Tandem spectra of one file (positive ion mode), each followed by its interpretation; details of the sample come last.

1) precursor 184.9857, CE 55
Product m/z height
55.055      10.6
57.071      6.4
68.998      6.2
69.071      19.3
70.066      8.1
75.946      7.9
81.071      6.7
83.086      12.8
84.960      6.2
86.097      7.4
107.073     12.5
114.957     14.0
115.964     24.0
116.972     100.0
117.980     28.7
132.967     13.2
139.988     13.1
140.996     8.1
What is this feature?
Unknown. RT 879 s.

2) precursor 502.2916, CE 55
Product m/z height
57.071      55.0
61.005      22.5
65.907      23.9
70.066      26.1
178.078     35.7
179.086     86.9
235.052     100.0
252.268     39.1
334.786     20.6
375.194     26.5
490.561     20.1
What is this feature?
Likely formula C30H41NO4 ([M+Na]+, ion C30H41NNaO4+). This ion alone may not settle the call. RT 882 s.
Fragment ions: 57.071 = C4H9+ | 70.066 = C4H8N+ | 178.078 = C14H10+• | 179.086 = C14H11+ | 375.194 = C23H28NaO3+ (loss of C7H13NO)

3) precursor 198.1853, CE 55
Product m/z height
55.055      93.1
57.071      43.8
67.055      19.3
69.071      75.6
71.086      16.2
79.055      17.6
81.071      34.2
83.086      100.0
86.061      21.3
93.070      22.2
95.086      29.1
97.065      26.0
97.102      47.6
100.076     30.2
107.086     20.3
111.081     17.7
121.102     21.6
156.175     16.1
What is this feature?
Likely Azacyclotridecan-2-one, O=C1CCCCCCCCCCCN1 (C12H23NO, [M+H]+). RT 887 s.
Structure candidates for C12H23NO [M+H]+, most likely first: Azacyclotridecan-2-one, O=C1CCCCCCCCCCCN1 (0.76) | other (0.24)
Fragment ions: 55.055 = C4H7+ (loss of C8H17NO) | 57.071 = C4H9+ (loss of C8H15NO) | 67.055 = C5H7+ (loss of C7H17NO) | 69.071 = C5H9+ (loss of C7H15NO) | 71.086 = C5H11+ (loss of C7H13NO) | 79.055 = C6H7+ (loss of C6H17NO) | 81.071 = C6H9+ (loss of C6H15NO) | 83.086 = C6H11+ (loss of C6H13NO) | 86.061 = C4H8NO+ (loss of C8H16) | 93.070 = C7H9+ (loss of C5H15NO) | 95.086 = C7H11+ (loss of C5H13NO) | 97.065 = C6H9O+ (loss of C6H15N) | 97.102 = C7H13+ (loss of C5H11NO) | 100.076 = C5H10NO+ (loss of C7H14) | 107.086 = C8H11+ (loss of C4H13NO) | 111.081 = C7H11O+ (loss of C5H13N) | 121.102 = C9H13+ (loss of C3H11NO) | 156.175 = C10H22N+ (loss of C2H2O)

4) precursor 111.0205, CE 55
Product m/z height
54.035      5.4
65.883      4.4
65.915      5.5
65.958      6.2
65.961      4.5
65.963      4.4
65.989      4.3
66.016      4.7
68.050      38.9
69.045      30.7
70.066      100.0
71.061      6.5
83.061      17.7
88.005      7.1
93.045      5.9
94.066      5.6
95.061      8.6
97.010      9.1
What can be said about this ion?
No confident match or formula. RT 875 s.

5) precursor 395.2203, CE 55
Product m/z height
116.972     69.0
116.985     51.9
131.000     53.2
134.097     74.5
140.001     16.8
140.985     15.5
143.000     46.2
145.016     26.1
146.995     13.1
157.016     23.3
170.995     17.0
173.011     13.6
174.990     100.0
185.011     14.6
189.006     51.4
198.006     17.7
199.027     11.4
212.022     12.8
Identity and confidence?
Fragments with one fitting formula: 134.097 C9H12N+. RT 886 s.

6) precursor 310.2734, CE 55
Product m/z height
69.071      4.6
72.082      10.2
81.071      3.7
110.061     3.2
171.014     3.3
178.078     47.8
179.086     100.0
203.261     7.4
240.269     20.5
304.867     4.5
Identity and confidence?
Tentative composition C19H36NO2+. This scan alone may not settle the call. Some main peaks are unassigned, so the spectrum may be mixed. RT 881 s.

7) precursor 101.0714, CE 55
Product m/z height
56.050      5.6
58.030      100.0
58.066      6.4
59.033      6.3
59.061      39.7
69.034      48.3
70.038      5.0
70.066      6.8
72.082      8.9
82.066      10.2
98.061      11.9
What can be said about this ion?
Likely formula C4H8N2O ([M+H]+, ion C4H9N2O+). The spectrum may be mixed. RT 875 s.
Fragment ions: 56.050 = C3H6N+ (loss of CH3NO) | 58.030 = C2H4NO+ (loss of C2H5N) | 58.066 = C3H8N+ (loss of HNCO) | 59.061 = C2H7N2+ (loss of C2H2O)

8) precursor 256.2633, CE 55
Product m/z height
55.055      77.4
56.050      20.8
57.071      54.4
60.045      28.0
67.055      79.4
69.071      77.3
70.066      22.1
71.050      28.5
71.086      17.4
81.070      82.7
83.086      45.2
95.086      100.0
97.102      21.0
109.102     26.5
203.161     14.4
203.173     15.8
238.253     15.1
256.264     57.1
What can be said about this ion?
Composition C16H34NO+; not identified further. RT 884 s.
Structure candidates for C16H33NO [M+H]+, most likely first: 2-aminohexadec-3-en-1-ol, CCCCCCCCCCCCC=CC(N)CO (0.30) | 1-aminohexadecan-2-one, CCCCCCCCCCCCCCC(=O)CN (0.14) | other (0.56)
Fragment ions: 55.055 = C4H7+ | 56.050 = C3H6N+ | 57.071 = C4H9+ (loss of C12H25NO) | 60.045 = C2H6NO+ (loss of C14H28) | 67.055 = C5H7+ (loss of C11H27NO) | 69.071 = C5H9+ (loss of C11H25NO) | 70.066 = C4H8N+ (loss of C12H26O) | 71.050 = C4H7O+ (loss of C12H27N) | 71.086 = C5H11+ (loss of C11H23NO) | 81.070 = C6H9+ (loss of C10H25NO) | 83.086 = C6H11+ (loss of C10H23NO) | 95.086 = C7H11+ (loss of C9H23NO) | 97.102 = C7H13+ (loss of C9H21NO) | 109.102 = C8H13+ (loss of C8H21NO) | 256.264 = precursor

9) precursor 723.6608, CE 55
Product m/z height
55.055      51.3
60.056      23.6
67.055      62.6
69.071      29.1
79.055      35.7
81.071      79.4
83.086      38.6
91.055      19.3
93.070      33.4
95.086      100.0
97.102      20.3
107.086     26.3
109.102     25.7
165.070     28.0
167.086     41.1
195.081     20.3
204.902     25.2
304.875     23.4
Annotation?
Formula candidates: C44H87N2O5+ (score 0.64, explains 76%). Assuming C44H87N2O5+: peaks explained: 195.081 C14H11O+, 167.086 C13H11+, 165.070 C13H9+, 109.102 C8H13+, 107.086 C8H11+, 97.102 C7H13+, 95.086 C7H11+, 93.070 C7H9+, 91.055 C7H7+, 83.086 C6H11+, 81.071 C6H9+, 79.055 C6H7+, 69.071 C5H9+, 67.055 C5H7+, 55.055 C4H7+. RT 881 s.

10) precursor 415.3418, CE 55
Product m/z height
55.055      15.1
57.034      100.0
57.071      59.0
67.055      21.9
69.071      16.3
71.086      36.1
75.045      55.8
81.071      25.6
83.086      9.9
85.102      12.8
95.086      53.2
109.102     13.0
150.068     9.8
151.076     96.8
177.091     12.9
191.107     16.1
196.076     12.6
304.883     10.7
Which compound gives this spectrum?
Likely formula C24H46O5 ([M+H]+, ion C24H47O5+). Likely class: Glycerolipids. RT 887 s.
Structure candidates for C24H48O6 [M+H-H2O]+, most likely first: 3-(2,3-Dihydroxypropoxy)-2-hydroxypropyl stearate, CCCCCCCCCCCCCCCCCC(=O)OCC(O)COCC(O)CO (0.11) | [2-(2,3-dihydroxypropoxy)-3-hydroxypropyl] octadecanoate, CCCCCCCCCCCCCCCCCC(=O)OCC(CO)OCC(O)CO (0.03) | other (0.86)
Fragment ions: 55.055 = C4H7+ | 57.034 = C3H5O+ | 57.071 = C4H9+ | 67.055 = C5H7+ | 69.071 = C5H9+ | 71.086 = C5H11+ | 75.045 = C3H7O2+ | 81.071 = C6H9+ | 83.086 = C6H11+ | 85.102 = C6H13+ | 95.086 = C7H11+ | 109.102 = C8H13+ | 151.076 = C9H11O2+ | 177.091 = C11H13O2+ | 191.107 = C12H15O2+

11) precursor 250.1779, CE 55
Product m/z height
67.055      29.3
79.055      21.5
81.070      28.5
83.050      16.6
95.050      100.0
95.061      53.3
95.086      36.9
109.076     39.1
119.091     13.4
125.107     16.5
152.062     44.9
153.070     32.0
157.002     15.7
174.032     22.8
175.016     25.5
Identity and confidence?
Composition C13H25NNaO2+; not identified further. This ion alone may not settle the call. RT 883 s.

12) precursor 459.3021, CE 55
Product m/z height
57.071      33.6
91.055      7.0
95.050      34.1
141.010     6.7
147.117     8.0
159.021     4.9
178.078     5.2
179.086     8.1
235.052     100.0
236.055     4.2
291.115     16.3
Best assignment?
Tentative composition C28H44O3P+. RT 889 s.
Structure candidates for C28H43O3P [M+H]+, most likely first: bis(2,4-ditert-butylphenyl) hydrogen phosphite, CC(C)(C)c1ccc(OP(O)Oc2ccc(C(C)(C)C)cc2C(C)(C)C)c(C(C)(C)C)c1 (0.16) | bis(4-tert-butylphenyl) 2-ethylhexyl phosphite, CCCCC(CC)COP(Oc1ccc(C(C)(C)C)cc1)Oc1ccc(C(C)(C)C)cc1 (0.04) | bis(3,5-ditert-butylphenyl) hydrogen phosphite, CC(C)(C)c1cc(OP(O)Oc2cc(C(C)(C)C)cc(C(C)(C)C)c2)cc(C(C)(C)C)c1 (0.03) | other (0.77)
Fragment ions: 57.071 = C4H9+ | 91.055 = C7H7+ | 147.117 = C11H15+ | 159.021 = C6H8O3P+ | 179.086 = C14H11+ | 235.052 = C12H12O3P+

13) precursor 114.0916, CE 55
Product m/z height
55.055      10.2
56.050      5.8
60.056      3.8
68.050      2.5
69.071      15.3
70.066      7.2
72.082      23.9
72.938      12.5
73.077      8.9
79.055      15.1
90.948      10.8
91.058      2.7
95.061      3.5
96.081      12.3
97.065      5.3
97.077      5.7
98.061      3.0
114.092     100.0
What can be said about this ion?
Likely formula C6H11NO ([M+H]+, ion C6H12NO+). The spectrum may be mixed. RT 888 s.
Structure candidates for C6H11NO [M+H]+, most likely first: Caprolactam, OC1=NCCCCC1 (0.18) | 3-iminohexan-2-one, CCCC(=N)C(C)=O (0.06) | other (0.76)
Fragment ions: 55.055 = C4H7+ (loss of C2H5NO) | 56.050 = C3H6N+ (loss of C3H6O) | 68.050 = C4H6N+ (loss of C2H6O) | 69.071 = C5H9+ (loss of CH3NO) | 70.066 = C4H8N+ (loss of C2H4O) | 72.082 = C4H10N+ (loss of C2H2O) | 79.055 = C6H7+ (loss of H2O + NH3) | 96.081 = C6H10N+ (loss of H2O) | 97.065 = C6H9O+ (loss of NH3) | 98.061 = C5H8NO+ (loss of CH4) | 114.092 = precursor

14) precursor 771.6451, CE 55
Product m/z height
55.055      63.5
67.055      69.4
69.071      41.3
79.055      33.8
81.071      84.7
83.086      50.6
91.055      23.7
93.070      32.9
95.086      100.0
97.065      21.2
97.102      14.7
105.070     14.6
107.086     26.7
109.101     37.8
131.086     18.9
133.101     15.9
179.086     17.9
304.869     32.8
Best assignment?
Fragments with one fitting formula: 133.101 C10H13+, 131.086 C10H11+, 109.101 C8H13+, 107.086 C8H11+, 105.070 C8H9+, 97.102 C7H13+, 97.065 C6H9O+, 95.086 C7H11+, 93.070 C7H9+, 91.055 C7H7+, 83.086 C6H11+, 81.071 C6H9+, 79.055 C6H7+, 69.071 C5H9+, 67.055 C5H7+. Possible markers: 91.055 (benzyl or tropylium). RT 883 s.

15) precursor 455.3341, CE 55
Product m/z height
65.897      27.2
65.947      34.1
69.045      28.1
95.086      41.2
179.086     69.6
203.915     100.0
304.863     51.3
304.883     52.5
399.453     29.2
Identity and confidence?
Tentative composition C24H48NaO6+. This ion alone may not settle the call. Some main peaks are unassigned, so the spectrum may be mixed. RT 885 s.

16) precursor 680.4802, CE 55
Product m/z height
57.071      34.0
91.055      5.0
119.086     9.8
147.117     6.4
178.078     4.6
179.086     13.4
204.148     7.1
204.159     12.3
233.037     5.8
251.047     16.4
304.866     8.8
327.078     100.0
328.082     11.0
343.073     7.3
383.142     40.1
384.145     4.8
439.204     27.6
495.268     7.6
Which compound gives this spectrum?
Likely formula C42H63O4P ([M+NH4]+, ion C42H67NO4P+). RT 887 s.

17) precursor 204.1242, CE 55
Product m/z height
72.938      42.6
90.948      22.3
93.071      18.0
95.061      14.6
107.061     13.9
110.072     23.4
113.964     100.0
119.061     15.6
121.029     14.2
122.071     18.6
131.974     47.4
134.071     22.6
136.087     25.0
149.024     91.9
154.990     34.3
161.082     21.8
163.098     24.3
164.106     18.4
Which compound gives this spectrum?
Composition C10H14N5+; not identified further. This ion alone may not settle the call. Some main peaks are unassigned, so the spectrum may be mixed. RT 877 s.

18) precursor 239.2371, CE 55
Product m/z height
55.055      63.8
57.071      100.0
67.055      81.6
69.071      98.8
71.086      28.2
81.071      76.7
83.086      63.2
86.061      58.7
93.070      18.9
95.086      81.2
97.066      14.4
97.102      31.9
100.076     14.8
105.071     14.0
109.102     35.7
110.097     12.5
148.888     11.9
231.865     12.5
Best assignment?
Fragments with one fitting formula: 109.102 C8H13+, 97.102 C7H13+, 97.066 C6H9O+, 95.086 C7H11+, 83.086 C6H11+, 81.071 C6H9+, 71.086 C5H11+, 69.071 C5H9+, 67.055 C5H7+. RT 887 s.

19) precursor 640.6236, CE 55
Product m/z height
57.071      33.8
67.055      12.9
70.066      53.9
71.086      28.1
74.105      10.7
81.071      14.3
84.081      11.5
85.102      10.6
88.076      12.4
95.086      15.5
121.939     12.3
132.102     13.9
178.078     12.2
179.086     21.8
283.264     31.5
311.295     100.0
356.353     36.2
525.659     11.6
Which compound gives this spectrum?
Tentative composition C40H82NO4+. RT 880 s.
Fragment ions: 57.071 = C4H9+ | 67.055 = C5H7+ | 70.066 = C4H8N+ | 71.086 = C5H11+ | 81.071 = C6H9+ | 84.081 = C5H10N+ | 85.102 = C6H13+ | 88.076 = C4H10NO+ | 95.086 = C7H11+ | 132.102 = C6H14NO2+ | 283.264 = C18H35O2+ | 356.353 = C22H46NO2+

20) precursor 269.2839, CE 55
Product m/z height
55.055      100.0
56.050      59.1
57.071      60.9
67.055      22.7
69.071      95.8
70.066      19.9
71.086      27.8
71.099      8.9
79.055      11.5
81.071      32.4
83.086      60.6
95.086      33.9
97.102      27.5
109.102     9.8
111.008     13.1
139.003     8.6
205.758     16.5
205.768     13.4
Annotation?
Fragments with one fitting formula: 97.102 C7H13+, 83.086 C6H11+, 71.086 C5H11+, 69.071 C5H9+, 67.055 C5H7+. RT 886 s.

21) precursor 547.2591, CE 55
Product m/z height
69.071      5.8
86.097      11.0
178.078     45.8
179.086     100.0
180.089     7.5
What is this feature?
Tentative composition C35H35N2O4+. RT 886 s.
Fragment ions: 69.071 = C5H9+ | 86.097 = C5H12N+ | 178.078 = C14H10+• | 179.086 = C14H11+

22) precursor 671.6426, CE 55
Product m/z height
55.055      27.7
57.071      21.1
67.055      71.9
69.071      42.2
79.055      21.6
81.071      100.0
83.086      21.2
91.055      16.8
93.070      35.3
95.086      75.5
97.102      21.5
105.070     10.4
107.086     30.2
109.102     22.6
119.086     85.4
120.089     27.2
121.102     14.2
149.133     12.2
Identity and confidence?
Fragments with one fitting formula: 149.133 C11H17+, 121.102 C9H13+, 119.086 C9H11+, 109.102 C8H13+, 107.086 C8H11+, 105.070 C8H9+, 97.102 C7H13+, 95.086 C7H11+, 93.070 C7H9+, 91.055 C7H7+, 83.086 C6H11+, 81.071 C6H9+, 79.055 C6H7+, 69.071 C5H9+, 67.055 C5H7+. Possible markers: 91.055 (benzyl or tropylium). RT 876 s.

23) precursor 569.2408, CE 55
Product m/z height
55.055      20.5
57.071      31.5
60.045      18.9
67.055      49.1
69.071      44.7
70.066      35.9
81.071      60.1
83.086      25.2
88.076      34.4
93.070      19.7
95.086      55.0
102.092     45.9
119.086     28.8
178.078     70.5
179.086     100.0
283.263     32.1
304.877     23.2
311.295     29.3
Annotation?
Likely formula C35H34N2O4 ([M+Na]+, ion C35H34N2NaO4+). This ion alone may not settle the call. RT 888 s.
Fragment ions: 55.055 = C4H7+ | 57.071 = C4H9+ | 60.045 = C2H6NO+ | 67.055 = C5H7+ | 69.071 = C5H9+ | 70.066 = C4H8N+ | 81.071 = C6H9+ | 83.086 = C6H11+ | 88.076 = C4H10NO+ | 93.070 = C7H9+ | 95.086 = C7H11+ | 102.092 = C5H12NO+ | 119.086 = C9H11+ | 178.078 = C14H10+• | 179.086 = C14H11+

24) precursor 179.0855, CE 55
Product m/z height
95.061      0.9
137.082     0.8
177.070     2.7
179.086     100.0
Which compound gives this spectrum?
Composition C14H11+; not identified further. May be an in-source fragment. RT 887 s.

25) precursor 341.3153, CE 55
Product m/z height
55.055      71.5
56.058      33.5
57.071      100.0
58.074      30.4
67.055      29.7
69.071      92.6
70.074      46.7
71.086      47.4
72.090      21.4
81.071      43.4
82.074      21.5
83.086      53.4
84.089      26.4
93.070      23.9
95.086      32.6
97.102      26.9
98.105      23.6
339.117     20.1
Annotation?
Fragments with one fitting formula: 97.102 C7H13+, 95.086 C7H11+, 93.070 C7H9+, 83.086 C6H11+, 81.071 C6H9+, 71.086 C5H11+, 69.071 C5H9+, 67.055 C5H7+. The spectrum may be mixed. RT 885 s.

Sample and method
Organism or sample type: Bacteroides fragilis
Mass spectrometer: Thermo Q-Exactive HF
Method: Fmoc-derivatization-LC-HRMS
Treatment: 13C-labelled inulin tracer
Material: microbial cells
Time: 24 h
Strain: ATCC 25285
This injection: sample source: Bacteroides fragilis cells
Project: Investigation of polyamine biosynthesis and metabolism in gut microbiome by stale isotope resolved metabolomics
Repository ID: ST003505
